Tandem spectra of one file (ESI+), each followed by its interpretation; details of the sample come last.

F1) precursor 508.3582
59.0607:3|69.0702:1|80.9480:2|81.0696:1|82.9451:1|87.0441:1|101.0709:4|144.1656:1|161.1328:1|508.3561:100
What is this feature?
Low-mass fragments fit 161.1328 C12H17+, 101.0709 C4H9N2O+, 87.0441 C4H7O2+, 81.0696 C6H9+, 69.0702 C5H9+, 59.0607 C2H7N2+. RT 5.3 min.

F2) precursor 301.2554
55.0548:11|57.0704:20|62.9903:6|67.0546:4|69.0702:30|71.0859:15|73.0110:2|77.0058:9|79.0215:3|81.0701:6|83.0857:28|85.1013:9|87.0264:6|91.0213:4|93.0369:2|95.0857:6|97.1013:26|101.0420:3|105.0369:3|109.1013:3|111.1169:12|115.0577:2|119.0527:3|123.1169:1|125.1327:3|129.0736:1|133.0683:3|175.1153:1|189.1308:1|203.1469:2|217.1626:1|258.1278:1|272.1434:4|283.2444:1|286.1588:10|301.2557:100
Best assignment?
Low-mass fragments fit 125.1327 C9H17+, 111.1169 C8H15+, 97.1013 C7H13+, 95.0857 C7H11+, 85.1013 C6H13+, 83.0857 C6H11+, 81.0701 C6H9+, 71.0859 C5H11+, 69.0702 C5H9+, 67.0546 C5H7+, 57.0704 C4H9+, 55.0548 C4H7+. Tentative formulas, best first: C18H37OS+, score 0.26. RT 5.4 min.

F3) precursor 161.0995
55.0547:7 <C4H7+>|57.0704:8 <C4H9+>|62.9903:12 <CH3OS+>|67.0545:3 <C5H7+>|69.0703:58 <C5H9+>|70.0735:1|73.0111:2|77.0058:29 <C2H5OS+>|79.0215:6 <C2H7OS+>|83.0856:5 <C6H11+>|87.0263:3 <C4H7S+>|91.0213:8 <C3H7OS+>|97.1014:5 <C7H13+>|101.0419:3 <C5H9S+>|109.1014:5 <C8H13+>|111.1170:8 <C8H15+>|121.0162:10|139.0269:10|161.0993:100 <precursor>
Best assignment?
C8H17OS+; most likely C8H16OS as [M+H]+. No structure assigned. Estimated probability 0.84. RT 5.3 min.
Chance of each structure for C8H16OS [M+H]+: 0.22 1-sulfinyloctane, CCCCCCCC=S=O; 0.04 3-butyl-1-oxido-2,3,4,5-tetrahydrothiophen-1-ium, CCCCC1CC[S+]([O-])C1; 0.04 2,4,6-trimethylthiane 1-oxide, CC1CC(C)S(=O)C(C)C1; 0.70 none of these

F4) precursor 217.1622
55.0548:10 <C4H7+>|57.0703:10 <C4H9+>|62.9905:8 <CH3OS+>|69.0703:32 <C5H9+>|71.0860:9 <C5H11+>|77.0058:17 <C2H5OS+>|80.9480:3|81.0703:5 <C6H9+>|83.0857:23 <C6H11+>|85.1014:7 <C6H13+>|87.0264:3 <C4H7S+>|91.0214:6 <C3H7OS+>|95.0856:8 <C7H11+>|97.1012:20 <C7H13+>|101.0424:2 <C5H9S+>|105.0370:2 <C4H9OS+>|109.1014:3 <C8H13+>|110.1044:2|111.0443:2|111.1170:10 <C8H15+>|119.0530:2 <C5H11OS+>|128.9504:2|135.9262:5|151.9383:2|153.9370:24|174.0918:2|174.1280:3|175.1000:3|175.1152:6 <C9H19OS+>|176.1191:3|176.9539:2|188.1422:2|189.1145:7|200.1438:9|203.1305:14|217.1626:100 <precursor>
Identity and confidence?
C12H25OS+; most likely C12H24OS as [M+H]+. No structure assigned. Estimated probability 0.85. RT 5.3 min.
Chance of each structure for C12H24OS [M+H]+: 0.15 CCCCCCCCCCCC=S=O (in silico); 0.85 none of these

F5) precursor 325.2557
55.0547:2 <C4H7+>|57.0704:3 <C4H9+>|62.9903:2 <CH3OS+>|67.0546:4 <C5H7+>|69.0702:7 <C5H9+>|71.0858:1 <C5H11+>|77.0058:4 <C2H5OS+>|80.9481:3|81.0701:15 <C6H9+>|83.0857:8 <C6H11+>|91.0213:2 <C3H7OS+>|93.0699:3 <C7H9+>|95.0856:21 <C7H11+>|97.1013:9 <C7H13+>|107.0855:3 <C8H11+>|109.1013:17 <C8H13+>|111.1169:4 <C8H15+>|121.1013:4 <C9H13+>|123.1169:12 <C9H15+>|125.1326:1 <C9H17+>|133.0682:1 <C6H13OS+>|135.1169:5 <C10H15+>|137.1327:6 <C10H17+>|149.1326:6 <C11H17+>|151.1484:4 <C11H19+>|161.0999:1 <C8H17OS+>|163.1483:4 <C12H19+>|165.1638:2 <C12H21+>|177.1639:3 <C13H21+>|179.1798:2 <C13H23+>|191.1797:2 <C14H23+>|205.1955:1 <C15H25+>|219.2113:1 <C16H27+>|275.2728:4 <C20H35+>|310.1581:3|325.2571:100 <precursor>
Which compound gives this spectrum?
Tentative composition C20H37OS+. Estimated probability 0.53. RT 5.3 min.

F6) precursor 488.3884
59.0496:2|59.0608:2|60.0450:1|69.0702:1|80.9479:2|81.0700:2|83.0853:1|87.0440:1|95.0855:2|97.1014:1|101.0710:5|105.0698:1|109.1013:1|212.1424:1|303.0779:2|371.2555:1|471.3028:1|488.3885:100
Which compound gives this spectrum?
Low-mass fragments fit 109.1013 C8H13+, 105.0698 C8H9+, 101.0710 C4H9N2O+, 97.1014 C7H13+, 95.0855 C7H11+, 87.0440 C4H7O2+, 83.0853 C6H11+, 81.0700 C6H9+, 69.0702 C5H9+, 60.0450 C2H6NO+, 59.0608 C2H7N2+, 59.0496 C3H7O+. RT 5.3 min.

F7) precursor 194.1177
58.0656:14 <C3H8N+>|107.0494:3 <C7H7O+>|135.0442:55 <C8H7O2+>|136.0478:2|152.1185:1|194.1175:100 <precursor>
What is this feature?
C11H16NO2+; most likely C11H16NO2 as [M]+. No structure assigned. Estimated probability 0.88. RT 5.4 min.
Chance of each structure for C11H16NO2 [M]+: 0.57 (4-carboxyphenyl)methyl-trimethylazanium, C[N+](C)(C)Cc1ccc(C(=O)O)cc1; 0.06 (3-carboxyphenyl)methyl-trimethylazanium, C[N+](C)(C)Cc1cccc(C(=O)O)c1; 0.37 none of these

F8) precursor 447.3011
59.0495:9 <C3H7O+>|59.0608:18 <C2H7N2+>|80.9481:9|95.0855:8 <C7H11+>|101.0711:39 <C4H9N2O+>|172.1123:39 <C12H14N+>|186.1277:70 <C13H16N+>|187.1344:14|188.1068:12 <C12H14NO+>|190.1217:14|198.1281:31 <C14H16N+>|200.1434:50 <C14H18N+>|201.1503:9|202.1218:14 <C13H16NO+>|204.1385:43 <C13H18NO+>|212.1435:87 <C15H18N+>|213.1487:15|214.1232:11 <C14H16NO+>|214.1584:26 <C15H20N+>|216.1393:20 <C14H18NO+>|218.1543:38 <C14H20NO+>|226.1592:100 <C16H20N+>|227.1663:20 <C16H21N+•>|228.1382:11 <C15H18NO+>|228.1743:11 <C16H22N+>|230.1540:40 <C15H20NO+>|231.1577:7|232.1698:13 <C15H22NO+>|240.1748:48 <C17H22N+>|241.1807:10|242.1545:7 <C16H20NO+>|242.1881:8|244.1696:52 <C16H22NO+>|254.1899:14 <C18H24N+>|258.1853:30 <C17H24NO+>|429.2906:31 <C29H37N2O+>
Which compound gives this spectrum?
C29H39N2O2+; most likely C29H38N2O2 as [M+H]+. No structure assigned. Estimated probability 0.85. RT 5.3 min.

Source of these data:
Source given for the study: environmental samples
Instrument: Q Exactive
Preparation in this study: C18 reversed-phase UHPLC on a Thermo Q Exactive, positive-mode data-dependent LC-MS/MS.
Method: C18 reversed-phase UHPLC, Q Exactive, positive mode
Dataset: EMP 500 Metabolomics
Tags: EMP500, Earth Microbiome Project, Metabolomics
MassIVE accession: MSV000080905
